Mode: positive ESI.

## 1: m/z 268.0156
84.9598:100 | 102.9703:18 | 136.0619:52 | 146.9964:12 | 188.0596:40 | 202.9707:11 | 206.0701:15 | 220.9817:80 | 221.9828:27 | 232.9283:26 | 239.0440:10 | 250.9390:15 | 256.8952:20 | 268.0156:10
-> Reads as inorganic or metal-containing ion. It comes off at 18 s.

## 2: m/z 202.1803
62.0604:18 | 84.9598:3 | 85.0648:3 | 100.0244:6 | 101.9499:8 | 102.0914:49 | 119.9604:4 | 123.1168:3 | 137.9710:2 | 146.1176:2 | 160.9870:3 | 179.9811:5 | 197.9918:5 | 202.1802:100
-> [M+H]+ of C11H23NO2; a weak lead is 4-Hydroxy-1-(2-hydroxyethyl)-2,2,6,6-tetramethylpiperidine, CC1(C)CC(O)CC(C)(C)N1CCO or something close to it. It comes off at 15 s.
Possible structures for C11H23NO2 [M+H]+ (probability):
- 0.47 4-Hydroxy-1-(2-hydroxyethyl)-2,2,6,6-tetramethylpiperidine, CC1(C)CC(O)CC(C)(C)N1CCO
- 0.12 1-(2-hydroxyethyl)-2,2,5,5-tetramethylpiperidin-4-ol, CC1(C)CN(CCO)C(C)(C)CC1O
- 0.07 1-hydroxy-2,2,6-trimethyl-6-propylpiperidin-4-ol, CCCC1(C)CC(O)CC(C)(C)N1O
- 0.04 1-(2-hydroxyethyl)-2,2,5,6-tetramethylpiperidin-4-ol, CC1C(O)CC(C)(C)N(CCO)C1C
- 0.30 other
Peak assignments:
- 202.1802 precursor
- 146.1176 C7H16NO2+ loss of C4H8
- 123.1168 C9H15+ loss of C2H9NO2
- 102.0914 C5H12NO+
- 85.0648 C5H9O+
- 62.0604 C2H8NO+

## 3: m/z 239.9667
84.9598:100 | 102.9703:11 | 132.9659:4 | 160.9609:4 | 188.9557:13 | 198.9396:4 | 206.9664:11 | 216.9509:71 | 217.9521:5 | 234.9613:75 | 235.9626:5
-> Reads as inorganic or metal-containing ion. It comes off at 17 s.

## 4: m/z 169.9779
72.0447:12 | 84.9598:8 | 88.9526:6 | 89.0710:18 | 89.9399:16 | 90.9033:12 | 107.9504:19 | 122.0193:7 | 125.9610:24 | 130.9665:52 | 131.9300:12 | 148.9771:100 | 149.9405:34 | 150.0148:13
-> Reads as inorganic or metal-containing ion. It comes off at 9 s.

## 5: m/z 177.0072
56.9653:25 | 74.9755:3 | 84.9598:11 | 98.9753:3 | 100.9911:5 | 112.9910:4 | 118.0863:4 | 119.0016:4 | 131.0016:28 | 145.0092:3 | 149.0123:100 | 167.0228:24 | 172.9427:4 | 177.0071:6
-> Likely calcium adduct ion: CaC4H9O5+. It comes off at 16 s.

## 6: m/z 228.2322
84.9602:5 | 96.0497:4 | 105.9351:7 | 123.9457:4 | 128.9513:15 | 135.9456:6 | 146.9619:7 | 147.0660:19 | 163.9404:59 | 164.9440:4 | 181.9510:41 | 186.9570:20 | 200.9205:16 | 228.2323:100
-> Reads as inorganic or metal-containing ion. It comes off at 12 s.

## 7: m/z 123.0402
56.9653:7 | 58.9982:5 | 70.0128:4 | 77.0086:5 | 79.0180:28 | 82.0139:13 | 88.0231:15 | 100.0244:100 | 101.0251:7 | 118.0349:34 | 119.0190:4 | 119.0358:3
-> Likely magnesium adduct ion: MgC4H7N2O+. This scan alone may not settle the call. It comes off at 15 s.

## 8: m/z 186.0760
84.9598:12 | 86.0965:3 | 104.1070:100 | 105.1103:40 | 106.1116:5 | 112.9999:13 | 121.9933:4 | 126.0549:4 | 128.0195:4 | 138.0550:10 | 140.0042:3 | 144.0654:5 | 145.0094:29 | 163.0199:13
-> Composition C8H12NO4+; not identified further. This scan alone may not settle the call. Some main peaks are unassigned, so the spectrum may be mixed. It comes off at 14 s.

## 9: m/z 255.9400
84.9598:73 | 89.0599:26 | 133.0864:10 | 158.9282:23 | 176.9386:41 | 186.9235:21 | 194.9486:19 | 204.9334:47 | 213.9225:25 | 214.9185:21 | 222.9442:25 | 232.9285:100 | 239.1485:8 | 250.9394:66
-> Reads as inorganic or metal-containing ion. It comes off at 10 s.

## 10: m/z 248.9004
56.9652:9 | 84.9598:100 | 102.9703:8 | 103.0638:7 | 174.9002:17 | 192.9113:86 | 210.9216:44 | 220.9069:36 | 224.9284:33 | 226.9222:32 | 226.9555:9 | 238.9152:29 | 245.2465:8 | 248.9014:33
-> Reads as inorganic or metal-containing ion. It comes off at 11 s.

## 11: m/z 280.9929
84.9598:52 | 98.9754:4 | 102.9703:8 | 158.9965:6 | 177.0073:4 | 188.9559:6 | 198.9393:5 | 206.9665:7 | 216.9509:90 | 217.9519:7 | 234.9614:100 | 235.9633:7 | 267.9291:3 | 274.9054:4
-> Reads as inorganic or metal-containing ion. It comes off at 18 s.

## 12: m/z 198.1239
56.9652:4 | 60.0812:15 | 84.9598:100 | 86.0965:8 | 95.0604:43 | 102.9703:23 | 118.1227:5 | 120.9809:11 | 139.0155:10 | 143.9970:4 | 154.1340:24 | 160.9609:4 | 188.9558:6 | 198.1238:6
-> Composition C9H16N3O2+; not identified further. This scan alone may not settle the call. Some main peaks are unassigned, so the spectrum may be mixed. It comes off at 16 s.

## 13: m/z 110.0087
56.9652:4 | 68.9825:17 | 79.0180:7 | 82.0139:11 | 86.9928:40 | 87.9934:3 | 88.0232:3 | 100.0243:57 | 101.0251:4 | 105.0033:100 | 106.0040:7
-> Likely magnesium adduct ion: MgC3H4NO2+. It comes off at 15 s.

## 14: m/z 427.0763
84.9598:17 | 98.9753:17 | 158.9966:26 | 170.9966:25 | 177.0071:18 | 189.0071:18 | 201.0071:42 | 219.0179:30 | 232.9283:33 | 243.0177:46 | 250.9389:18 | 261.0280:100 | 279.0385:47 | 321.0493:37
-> Reads as metal adduct ion. It comes off at 17 s.

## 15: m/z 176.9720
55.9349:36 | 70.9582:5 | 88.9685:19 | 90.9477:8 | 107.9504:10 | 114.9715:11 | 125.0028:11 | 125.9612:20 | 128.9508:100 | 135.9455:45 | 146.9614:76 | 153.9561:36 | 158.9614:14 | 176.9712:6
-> Reads as inorganic or metal-containing ion. It comes off at 9 s.

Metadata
Source given for the study: environmental samples
Instrument: Q Exactive
Preparation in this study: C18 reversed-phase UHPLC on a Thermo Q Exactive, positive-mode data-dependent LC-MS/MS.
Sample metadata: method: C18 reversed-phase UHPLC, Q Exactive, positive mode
Project: EMP 500 Metabolomics
